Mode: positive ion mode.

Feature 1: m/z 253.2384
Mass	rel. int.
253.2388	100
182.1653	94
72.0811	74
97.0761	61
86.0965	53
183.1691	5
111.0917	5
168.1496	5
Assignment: Best ion formula, uncertain: C14H29N4+. Elutes at 5.1 min.

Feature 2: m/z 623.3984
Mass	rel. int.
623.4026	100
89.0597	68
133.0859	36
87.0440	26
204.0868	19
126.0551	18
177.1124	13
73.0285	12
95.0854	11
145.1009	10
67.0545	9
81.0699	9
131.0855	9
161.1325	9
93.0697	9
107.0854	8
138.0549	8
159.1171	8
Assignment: Fragments with one fitting formula: 126.0551 C6H8NO2+, 95.0854 C7H11+, 89.0597 C4H9O2+, 87.0440 C4H7O2+, 73.0285 C3H5O2+. No formula scored well. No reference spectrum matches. Elutes at 5.2 min.

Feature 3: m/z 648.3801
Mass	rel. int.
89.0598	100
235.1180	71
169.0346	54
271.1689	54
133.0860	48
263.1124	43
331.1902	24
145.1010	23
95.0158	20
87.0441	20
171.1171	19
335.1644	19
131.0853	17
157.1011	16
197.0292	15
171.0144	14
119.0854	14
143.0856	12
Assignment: Fragments with one fitting formula: 171.1171 C13H15+, 145.1010 C11H13+, 131.0853 C10H11+, 89.0598 C4H9O2+, 87.0441 C4H7O2+. No formula scored well. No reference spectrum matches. Elutes at 5.5 min.

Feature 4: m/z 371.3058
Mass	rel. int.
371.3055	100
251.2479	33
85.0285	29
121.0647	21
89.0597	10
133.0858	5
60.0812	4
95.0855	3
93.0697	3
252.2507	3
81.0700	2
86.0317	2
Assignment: Fragments with one fitting formula: 121.0647 C8H9O+, 95.0855 C7H11+, 89.0597 C4H9O2+, 85.0285 C4H5O2+, 60.0812 C3H10N+. No formula scored well. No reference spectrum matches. Elutes at 6.2 min.

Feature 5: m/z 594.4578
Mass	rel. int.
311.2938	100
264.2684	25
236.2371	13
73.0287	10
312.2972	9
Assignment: Fragments with one fitting formula: 73.0287 C3H5O2+. Ranked ion formulas (unconfirmed): C31H64NO9+ (89% of fragment height). The first would be C31H60O9 as [M+NH4]+. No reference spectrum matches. Elutes at 8.9 min.

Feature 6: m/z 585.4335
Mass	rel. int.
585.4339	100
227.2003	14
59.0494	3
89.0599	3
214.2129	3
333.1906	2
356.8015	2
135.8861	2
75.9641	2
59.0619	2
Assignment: C31H62NaO8+; most likely C31H62O8 as [M+Na]+. No structure assigned. This scan alone may not settle the call. Elutes at 9.0 min.
Candidates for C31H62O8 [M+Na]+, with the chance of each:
- CCCCCCCCCCCC(=O)OCCOCCOCCOCCOCCOCCOCCCCCCC: 44%
- not listed: 56%

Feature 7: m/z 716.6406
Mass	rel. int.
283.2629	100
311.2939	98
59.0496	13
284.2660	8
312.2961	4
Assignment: [M+NH4]+ of C42H82O7; a weak lead is CCCCCCCCCCCCCCCCCC(=O)OCCOCCOCCOCCOC(=O)CCCCCCCCCCCCCCC or something close to it. Elutes at 9.4 min.
Candidates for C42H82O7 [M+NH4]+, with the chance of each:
- CCCCCCCCCCCCCCCCCC(=O)OCCOCCOCCOCCOC(=O)CCCCCCCCCCCCCCC: 46%
- not listed: 54%

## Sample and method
Source: Homo sapiens
Acquired on: Q Exactive
Study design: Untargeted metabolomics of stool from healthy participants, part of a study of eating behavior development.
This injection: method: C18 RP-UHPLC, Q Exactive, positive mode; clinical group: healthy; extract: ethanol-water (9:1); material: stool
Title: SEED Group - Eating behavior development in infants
Keywords: Metabolomics
